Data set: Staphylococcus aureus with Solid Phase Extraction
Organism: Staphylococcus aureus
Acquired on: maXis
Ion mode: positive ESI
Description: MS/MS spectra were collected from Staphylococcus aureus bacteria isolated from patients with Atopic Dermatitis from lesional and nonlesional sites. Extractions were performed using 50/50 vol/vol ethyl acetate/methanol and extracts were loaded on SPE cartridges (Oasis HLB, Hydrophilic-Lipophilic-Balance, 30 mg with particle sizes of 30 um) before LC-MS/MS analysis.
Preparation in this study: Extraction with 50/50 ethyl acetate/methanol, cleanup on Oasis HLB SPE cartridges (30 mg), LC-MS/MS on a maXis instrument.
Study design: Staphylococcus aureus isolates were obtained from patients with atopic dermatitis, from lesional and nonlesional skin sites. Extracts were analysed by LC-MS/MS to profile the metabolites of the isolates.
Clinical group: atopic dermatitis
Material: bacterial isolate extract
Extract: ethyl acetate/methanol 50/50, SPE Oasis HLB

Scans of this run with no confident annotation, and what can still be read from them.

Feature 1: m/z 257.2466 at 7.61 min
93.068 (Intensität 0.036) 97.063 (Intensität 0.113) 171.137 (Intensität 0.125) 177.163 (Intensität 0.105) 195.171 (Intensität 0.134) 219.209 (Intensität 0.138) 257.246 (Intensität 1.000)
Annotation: Likely formula C16H32O2 ([M+H]+, ion C16H33O2+). (p = 0.74).
Ranked candidates for C16H32O2 [M+H]+: Methyl pentadecanoate, CCCCCCCCCCCCCCC(=O)OC: 32%; none of these: 68%
Assigned peaks: 257.246: C16H33O2+ (precursor); 177.163: C13H21+ loss of C3H12O2; 171.137: C10H19O2+ loss of C6H14; 97.063: C6H9O+; 93.068: C7H9+

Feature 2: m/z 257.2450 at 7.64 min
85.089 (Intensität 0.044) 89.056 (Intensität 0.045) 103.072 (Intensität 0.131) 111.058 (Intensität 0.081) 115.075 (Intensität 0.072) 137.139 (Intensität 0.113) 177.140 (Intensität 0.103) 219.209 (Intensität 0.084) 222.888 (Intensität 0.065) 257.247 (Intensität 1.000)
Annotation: Best ion formula, uncertain: C16H33O2+. This scan alone may not settle the call.

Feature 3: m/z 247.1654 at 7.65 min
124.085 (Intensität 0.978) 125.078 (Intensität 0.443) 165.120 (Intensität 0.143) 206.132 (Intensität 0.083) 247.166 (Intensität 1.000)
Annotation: Best ion formula, uncertain: C12H19N6+. This scan alone may not settle the call. Much of the strong signal is not assigned to this ion.

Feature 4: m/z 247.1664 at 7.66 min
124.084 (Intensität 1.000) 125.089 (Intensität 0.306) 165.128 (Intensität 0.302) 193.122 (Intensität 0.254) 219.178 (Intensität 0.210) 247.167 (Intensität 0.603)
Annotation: Best ion formula, uncertain: C12H19N6+. This scan alone may not settle the call. Much of the strong signal is not assigned to this ion.

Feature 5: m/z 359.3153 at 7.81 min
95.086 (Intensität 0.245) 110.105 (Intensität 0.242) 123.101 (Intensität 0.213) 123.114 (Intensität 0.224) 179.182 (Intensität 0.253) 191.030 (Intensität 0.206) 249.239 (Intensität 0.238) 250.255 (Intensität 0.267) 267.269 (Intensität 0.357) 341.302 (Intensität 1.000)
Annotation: A weak lead: MG 18:0, C21H42O4, [M+H]+. Much of the strong signal is not assigned to this ion.

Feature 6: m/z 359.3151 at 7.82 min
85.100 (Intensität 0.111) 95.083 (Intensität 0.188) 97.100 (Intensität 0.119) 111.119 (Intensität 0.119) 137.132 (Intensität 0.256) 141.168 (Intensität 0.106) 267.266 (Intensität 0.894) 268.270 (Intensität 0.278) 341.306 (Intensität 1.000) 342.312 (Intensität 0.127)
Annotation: Probably MG 18:0, C21H42O4, as [M+H]+. (p = 0.74).
Assigned peaks: 341.306: C21H41O3+ loss of H2O; 267.266: C18H35O+ loss of C3H8O3; 137.132: C10H17+; 97.100: C7H13+; 95.083: C7H11+; 85.100: C6H13+

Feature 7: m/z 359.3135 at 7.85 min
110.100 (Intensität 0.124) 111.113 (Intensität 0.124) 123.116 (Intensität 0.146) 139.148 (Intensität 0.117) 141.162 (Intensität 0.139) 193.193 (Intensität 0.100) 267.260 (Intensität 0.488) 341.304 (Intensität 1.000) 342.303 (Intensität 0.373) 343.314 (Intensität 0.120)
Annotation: A weak lead: MG 18:0, C21H42O4, [M+H]+. This scan alone may not settle the call. (p = 0.62).
Assigned peaks: 341.304: C21H41O3+ loss of H2O; 193.193: C14H25+; 141.162: C10H21+; 139.148: C10H19+; 123.116: C9H15+

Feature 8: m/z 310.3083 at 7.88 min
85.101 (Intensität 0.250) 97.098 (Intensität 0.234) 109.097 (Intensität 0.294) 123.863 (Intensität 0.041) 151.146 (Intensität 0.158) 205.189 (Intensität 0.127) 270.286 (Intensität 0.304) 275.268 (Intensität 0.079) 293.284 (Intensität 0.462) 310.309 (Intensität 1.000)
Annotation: Best ion formula, uncertain: C20H40NO+.

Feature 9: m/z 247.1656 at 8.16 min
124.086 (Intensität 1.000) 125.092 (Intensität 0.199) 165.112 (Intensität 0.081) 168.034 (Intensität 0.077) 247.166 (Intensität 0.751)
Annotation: Best ion formula, uncertain: C12H19N6+. This scan alone may not settle the call. (p = 0.83).
Assigned peaks: 247.166: C12H19N6+ (precursor); 165.112: C8H13N4+ loss of C4H6N2; 124.086: C6H10N3+

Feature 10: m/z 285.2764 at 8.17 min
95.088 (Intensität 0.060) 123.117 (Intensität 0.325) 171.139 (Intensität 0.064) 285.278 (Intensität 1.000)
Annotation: Best ion formula, uncertain: C18H37O2+. (p = 0.84).
Ranked candidates for C18H36O2 [M+H]+: 1,1-dimethoxyhexadec-7-ene, CCCCCCCCC=CCCCCCC(OC)OC: 13%; octadec-6-ene-1,8-diol, CCCCCCCCCCC(O)C=CCCCCCO: 5%; 18-hydroxyoctadecan-7-one, CCCCCCC(=O)CCCCCCCCCCCO: 4%; octadec-6-ene-5,8-diol, CCCCCCCCCCC(O)C=CC(O)CCCC: 4%; none of these: 74%
Assigned peaks: 285.278: C18H37O2+ (precursor); 171.139: C10H19O2+; 123.117: C9H15+

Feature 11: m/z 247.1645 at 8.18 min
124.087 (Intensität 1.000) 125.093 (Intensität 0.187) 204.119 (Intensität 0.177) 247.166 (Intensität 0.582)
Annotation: Best ion formula, uncertain: C12H19N6+. This scan alone may not settle the call. (p = 0.84).
Assigned peaks: 247.166: C12H19N6+ (precursor); 124.087: C6H10N3+

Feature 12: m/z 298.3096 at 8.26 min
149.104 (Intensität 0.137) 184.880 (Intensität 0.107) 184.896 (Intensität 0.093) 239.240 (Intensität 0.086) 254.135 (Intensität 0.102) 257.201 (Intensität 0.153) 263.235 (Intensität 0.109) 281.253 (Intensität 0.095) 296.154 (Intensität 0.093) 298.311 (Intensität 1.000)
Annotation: Best ion formula, uncertain: C19H40NO+.

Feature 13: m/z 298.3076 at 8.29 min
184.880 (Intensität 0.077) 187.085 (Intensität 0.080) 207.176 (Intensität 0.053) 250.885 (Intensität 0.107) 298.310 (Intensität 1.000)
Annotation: Best ion formula, uncertain: C19H40NO+.

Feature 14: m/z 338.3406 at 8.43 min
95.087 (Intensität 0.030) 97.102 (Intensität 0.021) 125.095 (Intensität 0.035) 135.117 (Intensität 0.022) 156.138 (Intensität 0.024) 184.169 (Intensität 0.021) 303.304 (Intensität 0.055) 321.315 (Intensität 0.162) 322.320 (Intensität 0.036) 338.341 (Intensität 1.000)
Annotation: Probably FA 22:1 amide, C22H43NO, as [M+H]+. (p = 0.90).
Assigned peaks: 338.341: C22H44NO+ (precursor); 321.315: C22H41O+ loss of NH3; 303.304: C22H39+ loss of H2O + NH3; 184.169: C11H22NO+; 156.138: C9H18NO+; 135.117: C10H15+; 125.095: C8H13O+; 97.102: C7H13+

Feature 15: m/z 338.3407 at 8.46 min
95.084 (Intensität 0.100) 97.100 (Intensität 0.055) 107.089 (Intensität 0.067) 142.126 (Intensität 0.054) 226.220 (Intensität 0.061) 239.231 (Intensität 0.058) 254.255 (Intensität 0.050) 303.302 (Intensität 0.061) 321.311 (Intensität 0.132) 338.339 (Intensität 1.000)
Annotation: A weak lead: FA 22:1 amide, C22H43NO, [M+H]+.

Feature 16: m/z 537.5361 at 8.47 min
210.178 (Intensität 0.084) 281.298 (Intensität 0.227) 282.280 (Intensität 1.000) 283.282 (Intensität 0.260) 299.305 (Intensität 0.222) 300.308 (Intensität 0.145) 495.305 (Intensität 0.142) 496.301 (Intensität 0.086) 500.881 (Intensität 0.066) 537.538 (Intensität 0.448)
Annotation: Tentatively N-[2-(hexadecanoylamino)ethyl]hexadecanamide, CCCCCCCCCCCCCCCC(=O)NCCNC(=O)CCCCCCCCCCCCCCC or a related isomer (C34H68N2O2, [M+H]+). This scan alone may not settle the call. (p = 0.63).
Ranked candidates for C34H68N2O2 [M+H]+: N-[2-(hexadecanoylamino)ethyl]hexadecanamide, CCCCCCCCCCCCCCCC(=O)NCCNC(=O)CCCCCCCCCCCCCCC: 63%; none of these: 37%
Assigned peaks: 537.538: C34H69N2O2+ (precursor); 299.305: C18H39N2O+; 282.280: C18H36NO+

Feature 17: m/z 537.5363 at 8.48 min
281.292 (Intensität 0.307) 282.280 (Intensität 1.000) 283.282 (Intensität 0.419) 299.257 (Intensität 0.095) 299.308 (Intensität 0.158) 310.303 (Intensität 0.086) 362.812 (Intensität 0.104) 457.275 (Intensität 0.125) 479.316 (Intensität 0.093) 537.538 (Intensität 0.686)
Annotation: Tentatively N-[2-(hexadecanoylamino)ethyl]hexadecanamide, CCCCCCCCCCCCCCCC(=O)NCCNC(=O)CCCCCCCCCCCCCCC or a related isomer (C34H68N2O2, [M+H]+). (p = 0.68).
Ranked candidates for C34H68N2O2 [M+H]+: N-[2-(hexadecanoylamino)ethyl]hexadecanamide, CCCCCCCCCCCCCCCC(=O)NCCNC(=O)CCCCCCCCCCCCCCC: 68%; none of these: 32%
Assigned peaks: 537.538: C34H69N2O2+ (precursor); 299.308: C18H39N2O+; 282.280: C18H36NO+; 281.292: C18H37N2+

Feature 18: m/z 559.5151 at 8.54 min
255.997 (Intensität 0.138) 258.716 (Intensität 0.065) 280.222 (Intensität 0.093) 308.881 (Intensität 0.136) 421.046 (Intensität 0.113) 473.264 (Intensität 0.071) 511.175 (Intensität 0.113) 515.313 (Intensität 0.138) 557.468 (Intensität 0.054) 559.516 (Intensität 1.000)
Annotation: Ion formula C34H68N2NaO2+; adduct and structure open. Another ion of the same compound would help confirm this.

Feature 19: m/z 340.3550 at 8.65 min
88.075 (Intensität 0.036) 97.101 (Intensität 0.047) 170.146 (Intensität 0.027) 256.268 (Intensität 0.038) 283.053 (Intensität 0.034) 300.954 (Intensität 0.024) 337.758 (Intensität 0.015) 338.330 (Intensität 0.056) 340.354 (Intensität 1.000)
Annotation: Ion formula C22H46NO+; adduct and structure open. This scan alone may not settle the call.

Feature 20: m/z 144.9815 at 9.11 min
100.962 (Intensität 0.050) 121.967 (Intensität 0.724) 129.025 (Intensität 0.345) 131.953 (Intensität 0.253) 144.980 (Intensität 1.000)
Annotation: Best ion formula, uncertain: C2H7ClO3P+. Much of the strong signal is not assigned to this ion.

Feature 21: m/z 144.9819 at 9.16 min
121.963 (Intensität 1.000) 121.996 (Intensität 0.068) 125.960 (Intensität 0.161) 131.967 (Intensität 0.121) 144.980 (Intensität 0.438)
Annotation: Best ion formula, uncertain: C5H2N2NaS+. This scan alone may not settle the call. Much of the strong signal is not assigned to this ion.

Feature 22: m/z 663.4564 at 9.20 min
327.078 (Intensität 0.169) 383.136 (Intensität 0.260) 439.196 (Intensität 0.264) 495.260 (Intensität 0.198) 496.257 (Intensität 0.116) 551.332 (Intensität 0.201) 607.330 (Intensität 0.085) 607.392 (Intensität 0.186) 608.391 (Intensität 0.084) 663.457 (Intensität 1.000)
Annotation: Likely formula C42H63O4P ([M+H]+, ion C42H64O4P+).

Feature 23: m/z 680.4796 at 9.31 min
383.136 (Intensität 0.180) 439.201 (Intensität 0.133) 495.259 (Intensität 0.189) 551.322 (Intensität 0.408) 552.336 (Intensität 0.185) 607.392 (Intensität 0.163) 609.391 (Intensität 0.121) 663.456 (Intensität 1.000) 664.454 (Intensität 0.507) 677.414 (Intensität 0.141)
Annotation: Best ion formula, uncertain: C42H67NO4P+. (p = 0.58).
Assigned peaks: 664.454: C41H63NO4P+ loss of CH4; 663.456: C42H64O4P+ loss of NH3; 607.392: C38H56O4P+ loss of C4H11N; 551.322: C34H48O4P+; 495.259: C30H40O4P+; 439.201: C26H32O4P+; 383.136: C22H24O4P+

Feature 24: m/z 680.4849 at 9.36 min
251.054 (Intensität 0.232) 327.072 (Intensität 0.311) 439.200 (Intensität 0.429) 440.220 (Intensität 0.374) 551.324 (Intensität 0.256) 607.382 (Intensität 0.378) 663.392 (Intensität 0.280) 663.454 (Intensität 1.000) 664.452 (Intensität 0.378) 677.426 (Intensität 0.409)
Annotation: Best ion formula, uncertain: C42H67NO4P+. This scan alone may not settle the call. (p = 0.73).
Assigned peaks: 664.452: C41H63NO4P+ loss of CH4; 663.454: C42H64O4P+ loss of NH3; 551.324: C34H48O4P+; 439.200: C26H32O4P+

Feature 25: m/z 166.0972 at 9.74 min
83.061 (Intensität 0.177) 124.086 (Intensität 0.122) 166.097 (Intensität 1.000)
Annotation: Likely formula C8H11N3O ([M+H]+, ion C8H12N3O+). Class: Organonitrogen compounds. This scan alone may not settle the call. (p = 0.89).
Assigned peaks: 166.097: C8H12N3O+ (precursor); 124.086: C6H10N3+ loss of C2H2O; 83.061: C4H7N2+ loss of C4H5NO

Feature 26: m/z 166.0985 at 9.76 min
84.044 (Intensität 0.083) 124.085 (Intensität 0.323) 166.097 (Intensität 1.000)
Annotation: Best ion formula, uncertain: C8H12N3O+. This scan alone may not settle the call.

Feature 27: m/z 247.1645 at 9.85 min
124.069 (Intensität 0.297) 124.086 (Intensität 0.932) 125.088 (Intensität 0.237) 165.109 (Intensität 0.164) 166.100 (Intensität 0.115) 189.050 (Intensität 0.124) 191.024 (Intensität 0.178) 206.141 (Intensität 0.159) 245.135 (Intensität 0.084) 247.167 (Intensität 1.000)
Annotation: Ion formula C12H19N6+; adduct and structure open. This scan alone may not settle the call.

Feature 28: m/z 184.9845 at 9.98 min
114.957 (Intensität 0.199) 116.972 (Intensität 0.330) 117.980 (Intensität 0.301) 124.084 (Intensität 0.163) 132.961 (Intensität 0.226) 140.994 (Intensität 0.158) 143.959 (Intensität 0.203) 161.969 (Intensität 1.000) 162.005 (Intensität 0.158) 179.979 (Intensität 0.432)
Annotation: Reads as inorganic or metal-containing ion. This scan alone may not settle the call. (p = 0.78)
